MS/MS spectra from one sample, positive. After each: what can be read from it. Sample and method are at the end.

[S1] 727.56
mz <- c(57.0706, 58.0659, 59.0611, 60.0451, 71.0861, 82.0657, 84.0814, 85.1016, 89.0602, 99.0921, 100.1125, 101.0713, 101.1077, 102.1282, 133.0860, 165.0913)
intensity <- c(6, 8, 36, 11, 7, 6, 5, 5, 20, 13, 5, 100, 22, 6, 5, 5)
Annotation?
Fragments with one fitting formula: 102.1282 C6H16N+, 101.1077 C5H13N2+, 101.0713 C4H9N2O+, 100.1125 C6H14N+, 99.0921 C5H11N2+, 89.0602 C4H9O2+, 84.0814 C5H10N+, 82.0657 C5H8N+, 71.0861 C5H11+, 60.0451 C2H6NO+, 59.0611 C2H7N2+. Retention 9.4 min.

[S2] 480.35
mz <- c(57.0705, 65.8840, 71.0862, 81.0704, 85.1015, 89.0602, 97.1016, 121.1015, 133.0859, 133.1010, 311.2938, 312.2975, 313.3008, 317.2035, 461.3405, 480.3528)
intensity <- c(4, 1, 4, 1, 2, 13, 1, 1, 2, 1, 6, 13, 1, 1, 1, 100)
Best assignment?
Fragments with one fitting formula: 97.1016 C7H13+, 89.0602 C4H9O2+, 85.1015 C6H13+, 81.0704 C6H9+, 71.0862 C5H11+, 57.0705 C4H9+. Retention 8.4 min.

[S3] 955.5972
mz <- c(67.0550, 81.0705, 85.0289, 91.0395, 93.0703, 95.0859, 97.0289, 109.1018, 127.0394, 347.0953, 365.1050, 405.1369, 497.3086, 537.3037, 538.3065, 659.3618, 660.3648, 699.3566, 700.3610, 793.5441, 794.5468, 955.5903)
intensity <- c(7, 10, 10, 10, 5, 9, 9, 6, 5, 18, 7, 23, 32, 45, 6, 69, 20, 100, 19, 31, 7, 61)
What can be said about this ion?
Fragments with one fitting formula: 127.0394 C6H7O3+, 109.1018 C8H13+, 97.0289 C5H5O2+, 95.0859 C7H11+, 93.0703 C7H9+, 91.0395 C3H7O3+, 85.0289 C4H5O2+, 81.0705 C6H9+. Retention 8.4 min.

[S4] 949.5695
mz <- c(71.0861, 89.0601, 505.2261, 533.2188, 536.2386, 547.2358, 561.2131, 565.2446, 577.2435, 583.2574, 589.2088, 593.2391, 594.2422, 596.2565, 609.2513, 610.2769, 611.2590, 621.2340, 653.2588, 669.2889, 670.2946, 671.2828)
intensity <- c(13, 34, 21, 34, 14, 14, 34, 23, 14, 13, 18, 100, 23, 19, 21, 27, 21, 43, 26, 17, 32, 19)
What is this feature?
Fragments with one fitting formula: 89.0601 C4H9O2+, 71.0861 C5H11+. Retention 9.7 min.

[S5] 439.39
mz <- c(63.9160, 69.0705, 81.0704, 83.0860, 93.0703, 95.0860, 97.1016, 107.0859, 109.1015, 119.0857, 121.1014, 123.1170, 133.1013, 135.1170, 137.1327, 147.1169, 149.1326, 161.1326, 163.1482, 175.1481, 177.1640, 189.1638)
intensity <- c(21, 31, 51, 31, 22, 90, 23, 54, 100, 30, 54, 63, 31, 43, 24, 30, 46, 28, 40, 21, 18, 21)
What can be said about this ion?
Fragments with one fitting formula: 163.1482 C12H19+, 161.1326 C12H17+, 149.1326 C11H17+, 147.1169 C11H15+, 137.1327 C10H17+, 123.1170 C9H15+, 119.0857 C9H11+, 109.1015 C8H13+, 107.0859 C8H11+, 97.1016 C7H13+, 95.0860 C7H11+, 93.0703 C7H9+, 83.0860 C6H11+, 81.0704 C6H9+, 69.0705 C5H9+. Retention 8.3 min.

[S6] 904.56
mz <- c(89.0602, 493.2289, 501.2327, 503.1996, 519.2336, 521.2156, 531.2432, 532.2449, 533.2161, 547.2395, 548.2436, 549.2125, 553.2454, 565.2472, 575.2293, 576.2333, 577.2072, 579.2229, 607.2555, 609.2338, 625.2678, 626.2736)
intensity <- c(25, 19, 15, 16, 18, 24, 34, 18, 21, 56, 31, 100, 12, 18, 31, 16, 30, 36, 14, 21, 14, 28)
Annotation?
Fragments with one fitting formula: 89.0602 C4H9O2+. Retention 9.8 min.

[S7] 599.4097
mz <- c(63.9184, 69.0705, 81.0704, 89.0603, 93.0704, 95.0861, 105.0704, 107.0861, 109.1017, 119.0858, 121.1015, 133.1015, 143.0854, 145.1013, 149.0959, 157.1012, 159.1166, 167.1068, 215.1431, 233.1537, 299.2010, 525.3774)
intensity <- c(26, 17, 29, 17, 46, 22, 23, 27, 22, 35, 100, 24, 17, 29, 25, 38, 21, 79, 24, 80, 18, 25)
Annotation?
Fragments with one fitting formula: 159.1166 C12H15+, 157.1012 C12H13+, 145.1013 C11H13+, 143.0854 C11H11+, 119.0858 C9H11+, 109.1017 C8H13+, 107.0861 C8H11+, 105.0704 C8H9+, 95.0861 C7H11+, 93.0704 C7H9+, 89.0603 C4H9O2+, 81.0704 C6H9+, 69.0705 C5H9+. Retention 8.4 min.

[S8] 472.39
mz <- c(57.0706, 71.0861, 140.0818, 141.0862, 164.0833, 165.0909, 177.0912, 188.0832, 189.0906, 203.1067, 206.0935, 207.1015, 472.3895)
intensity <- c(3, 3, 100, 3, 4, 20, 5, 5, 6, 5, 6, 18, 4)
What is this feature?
Fragments with one fitting formula: 140.0818 C6H10N3O+. Retention 9.5 min.

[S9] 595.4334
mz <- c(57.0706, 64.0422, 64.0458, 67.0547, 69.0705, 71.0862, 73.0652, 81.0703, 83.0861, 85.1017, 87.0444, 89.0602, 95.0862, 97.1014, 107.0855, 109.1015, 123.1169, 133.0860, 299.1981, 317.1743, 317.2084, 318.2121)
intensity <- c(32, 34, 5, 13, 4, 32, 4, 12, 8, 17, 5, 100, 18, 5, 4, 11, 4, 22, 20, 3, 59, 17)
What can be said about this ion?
Fragments with one fitting formula: 109.1015 C8H13+, 95.0862 C7H11+, 89.0602 C4H9O2+, 87.0444 C4H7O2+, 85.1017 C6H13+, 83.0861 C6H11+, 81.0703 C6H9+, 71.0862 C5H11+, 67.0547 C5H7+. Retention 8.2 min.

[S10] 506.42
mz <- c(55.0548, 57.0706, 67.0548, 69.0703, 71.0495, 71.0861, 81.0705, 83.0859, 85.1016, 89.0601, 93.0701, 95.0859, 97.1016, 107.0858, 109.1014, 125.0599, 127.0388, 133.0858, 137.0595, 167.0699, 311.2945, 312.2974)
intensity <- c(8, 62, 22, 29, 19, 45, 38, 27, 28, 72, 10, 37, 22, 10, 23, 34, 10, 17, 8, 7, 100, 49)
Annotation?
Fragments with one fitting formula: 127.0388 C6H7O3+, 125.0599 C7H9O2+, 109.1014 C8H13+, 107.0858 C8H11+, 97.1016 C7H13+, 95.0859 C7H11+, 93.0701 C7H9+, 89.0601 C4H9O2+, 85.1016 C6H13+, 83.0859 C6H11+, 81.0705 C6H9+, 71.0861 C5H11+, 71.0495 C4H7O+, 69.0703 C5H9+, 67.0548 C5H7+, 57.0706 C4H9+, 55.0548 C4H7+. Retention 8.8 min.

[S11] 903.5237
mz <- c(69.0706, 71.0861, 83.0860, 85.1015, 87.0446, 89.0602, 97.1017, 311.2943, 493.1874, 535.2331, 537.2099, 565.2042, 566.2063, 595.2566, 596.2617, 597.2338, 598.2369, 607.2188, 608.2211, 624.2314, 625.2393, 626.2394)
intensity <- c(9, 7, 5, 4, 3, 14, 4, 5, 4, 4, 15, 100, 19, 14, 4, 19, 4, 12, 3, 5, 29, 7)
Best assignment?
Fragments with one fitting formula: 89.0602 C4H9O2+, 83.0860 C6H11+, 71.0861 C5H11+, 69.0706 C5H9+. Retention 9.5 min.

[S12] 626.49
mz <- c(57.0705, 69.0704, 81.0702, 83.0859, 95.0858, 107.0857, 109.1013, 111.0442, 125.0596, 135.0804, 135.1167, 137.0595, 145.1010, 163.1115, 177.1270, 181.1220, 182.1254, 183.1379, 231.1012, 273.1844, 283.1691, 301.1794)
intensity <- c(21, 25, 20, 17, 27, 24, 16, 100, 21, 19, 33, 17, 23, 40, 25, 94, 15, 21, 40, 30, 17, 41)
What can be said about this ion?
Fragments with one fitting formula: 145.1010 C11H13+, 135.0804 C9H11O+, 125.0596 C7H9O2+, 111.0442 C6H7O2+, 109.1013 C8H13+, 107.0857 C8H11+, 95.0858 C7H11+, 83.0859 C6H11+, 81.0702 C6H9+, 69.0704 C5H9+, 57.0705 C4H9+. Retention 9.0 min.

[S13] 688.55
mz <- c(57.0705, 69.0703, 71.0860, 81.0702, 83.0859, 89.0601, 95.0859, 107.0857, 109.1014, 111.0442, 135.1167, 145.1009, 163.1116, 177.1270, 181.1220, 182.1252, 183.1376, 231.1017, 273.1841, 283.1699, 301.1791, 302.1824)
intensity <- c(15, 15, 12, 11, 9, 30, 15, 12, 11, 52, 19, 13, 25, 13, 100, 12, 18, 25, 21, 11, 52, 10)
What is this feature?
Fragments with one fitting formula: 145.1009 C11H13+, 111.0442 C6H7O2+, 109.1014 C8H13+, 107.0857 C8H11+, 95.0859 C7H11+, 89.0601 C4H9O2+, 83.0859 C6H11+, 81.0702 C6H9+, 71.0860 C5H11+, 69.0703 C5H9+, 57.0705 C4H9+. Retention 9.0 min.

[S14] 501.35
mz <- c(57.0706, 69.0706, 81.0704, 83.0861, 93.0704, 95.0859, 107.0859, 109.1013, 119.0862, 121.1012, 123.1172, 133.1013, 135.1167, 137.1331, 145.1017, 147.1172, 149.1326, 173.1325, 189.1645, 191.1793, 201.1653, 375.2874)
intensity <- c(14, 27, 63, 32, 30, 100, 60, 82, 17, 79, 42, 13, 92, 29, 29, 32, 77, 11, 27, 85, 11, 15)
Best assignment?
Fragments with one fitting formula: 173.1325 C13H17+, 149.1326 C11H17+, 147.1172 C11H15+, 145.1017 C11H13+, 137.1331 C10H17+, 123.1172 C9H15+, 119.0862 C9H11+, 109.1013 C8H13+, 107.0859 C8H11+, 95.0859 C7H11+, 93.0704 C7H9+, 83.0861 C6H11+, 81.0704 C6H9+, 57.0706 C4H9+. Retention 8.5 min.

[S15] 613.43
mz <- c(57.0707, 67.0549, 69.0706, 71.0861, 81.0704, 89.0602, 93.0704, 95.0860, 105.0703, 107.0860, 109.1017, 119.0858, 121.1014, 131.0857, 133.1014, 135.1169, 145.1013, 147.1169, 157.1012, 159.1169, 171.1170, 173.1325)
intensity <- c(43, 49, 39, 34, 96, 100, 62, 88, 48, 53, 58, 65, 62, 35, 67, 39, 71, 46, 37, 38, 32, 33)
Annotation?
Fragments with one fitting formula: 173.1325 C13H17+, 171.1170 C13H15+, 159.1169 C12H15+, 157.1012 C12H13+, 147.1169 C11H15+, 145.1013 C11H13+, 131.0857 C10H11+, 119.0858 C9H11+, 109.1017 C8H13+, 107.0860 C8H11+, 105.0703 C8H9+, 95.0860 C7H11+, 93.0704 C7H9+, 89.0602 C4H9O2+, 81.0704 C6H9+, 71.0861 C5H11+, 69.0706 C5H9+, 67.0549 C5H7+. Retention 8.5 min.

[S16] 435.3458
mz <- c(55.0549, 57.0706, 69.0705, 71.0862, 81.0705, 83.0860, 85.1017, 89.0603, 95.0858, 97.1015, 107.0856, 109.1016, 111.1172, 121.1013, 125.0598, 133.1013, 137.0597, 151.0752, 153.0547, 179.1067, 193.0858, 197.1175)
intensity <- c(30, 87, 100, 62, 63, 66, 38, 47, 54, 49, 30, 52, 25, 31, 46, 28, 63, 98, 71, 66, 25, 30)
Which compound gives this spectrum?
Fragments with one fitting formula: 153.0547 C8H9O3+, 125.0598 C7H9O2+, 111.1172 C8H15+, 109.1016 C8H13+, 107.0856 C8H11+, 97.1015 C7H13+, 95.0858 C7H11+, 89.0603 C4H9O2+, 85.1017 C6H13+, 83.0860 C6H11+, 81.0705 C6H9+, 71.0862 C5H11+, 69.0705 C5H9+, 55.0549 C4H7+. Retention 8.5 min.

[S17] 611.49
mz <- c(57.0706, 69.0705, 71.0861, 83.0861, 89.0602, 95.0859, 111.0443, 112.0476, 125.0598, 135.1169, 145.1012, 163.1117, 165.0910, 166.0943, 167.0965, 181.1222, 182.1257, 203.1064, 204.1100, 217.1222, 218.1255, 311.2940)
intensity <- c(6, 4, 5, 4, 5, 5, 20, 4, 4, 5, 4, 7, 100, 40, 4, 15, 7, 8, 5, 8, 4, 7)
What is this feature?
Fragments with one fitting formula: 163.1117 C11H15O+, 111.0443 C6H7O2+, 71.0861 C5H11+, 57.0706 C4H9+. Retention 9.4 min.

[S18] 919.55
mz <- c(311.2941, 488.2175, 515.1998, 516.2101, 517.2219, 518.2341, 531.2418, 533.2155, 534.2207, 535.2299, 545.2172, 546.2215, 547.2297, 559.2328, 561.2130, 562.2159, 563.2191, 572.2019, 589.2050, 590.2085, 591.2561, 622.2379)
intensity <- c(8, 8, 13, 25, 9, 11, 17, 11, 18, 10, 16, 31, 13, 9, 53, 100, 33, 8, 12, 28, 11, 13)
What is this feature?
Best ion formula, uncertain: C55H73N4O8+. What was isolated is the M+2 isotope of that ion. Retention 9.7 min.

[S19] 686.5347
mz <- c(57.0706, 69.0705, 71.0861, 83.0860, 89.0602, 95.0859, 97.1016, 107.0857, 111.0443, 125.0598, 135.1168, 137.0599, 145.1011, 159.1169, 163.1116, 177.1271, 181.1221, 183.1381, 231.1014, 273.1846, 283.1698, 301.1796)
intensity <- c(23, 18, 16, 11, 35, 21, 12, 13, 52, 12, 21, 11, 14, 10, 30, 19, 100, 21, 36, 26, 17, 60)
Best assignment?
Fragments with one fitting formula: 159.1169 C12H15+, 145.1011 C11H13+, 125.0598 C7H9O2+, 111.0443 C6H7O2+, 107.0857 C8H11+, 97.1016 C7H13+, 95.0859 C7H11+, 89.0602 C4H9O2+, 83.0860 C6H11+, 71.0861 C5H11+, 69.0705 C5H9+. Retention 9.0 min.

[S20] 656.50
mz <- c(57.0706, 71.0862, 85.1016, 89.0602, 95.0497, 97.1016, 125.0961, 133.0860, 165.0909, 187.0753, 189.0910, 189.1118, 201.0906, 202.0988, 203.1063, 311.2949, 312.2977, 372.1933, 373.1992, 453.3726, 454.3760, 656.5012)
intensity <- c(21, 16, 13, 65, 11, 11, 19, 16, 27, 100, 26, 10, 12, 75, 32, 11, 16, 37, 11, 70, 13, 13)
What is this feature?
Fragments with one fitting formula: 125.0961 C8H13O+, 97.1016 C7H13+, 95.0497 C6H7O+, 89.0602 C4H9O2+, 85.1016 C6H13+, 71.0862 C5H11+, 57.0706 C4H9+. Retention 9.2 min.

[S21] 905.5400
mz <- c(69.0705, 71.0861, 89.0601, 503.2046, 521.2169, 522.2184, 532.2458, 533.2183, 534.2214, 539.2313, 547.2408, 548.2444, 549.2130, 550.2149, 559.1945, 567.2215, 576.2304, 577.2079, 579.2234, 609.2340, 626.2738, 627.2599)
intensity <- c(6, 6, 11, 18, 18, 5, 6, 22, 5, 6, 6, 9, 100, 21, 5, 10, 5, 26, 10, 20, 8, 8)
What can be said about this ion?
Fragments with one fitting formula: 89.0601 C4H9O2+, 71.0861 C5H11+, 69.0705 C5H9+. Retention 9.8 min.

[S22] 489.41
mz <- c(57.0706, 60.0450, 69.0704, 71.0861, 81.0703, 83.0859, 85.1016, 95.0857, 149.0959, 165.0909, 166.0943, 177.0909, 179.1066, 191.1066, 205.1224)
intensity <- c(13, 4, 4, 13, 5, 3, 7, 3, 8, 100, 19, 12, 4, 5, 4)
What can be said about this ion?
Fragments with one fitting formula: 85.1016 C6H13+, 71.0861 C5H11+, 57.0706 C4H9+. Retention 9.0 min.

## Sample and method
Organism or sample type: Euphorbiaceae
Acquired on: Q-Exactive Plus
Preparation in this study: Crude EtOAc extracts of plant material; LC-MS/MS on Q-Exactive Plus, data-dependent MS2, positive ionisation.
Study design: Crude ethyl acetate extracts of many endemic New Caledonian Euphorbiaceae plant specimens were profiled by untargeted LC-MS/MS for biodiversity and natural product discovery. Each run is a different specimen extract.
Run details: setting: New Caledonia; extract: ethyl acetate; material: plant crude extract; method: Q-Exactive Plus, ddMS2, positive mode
Dataset: New Caledonian Euphorbiaceae part2
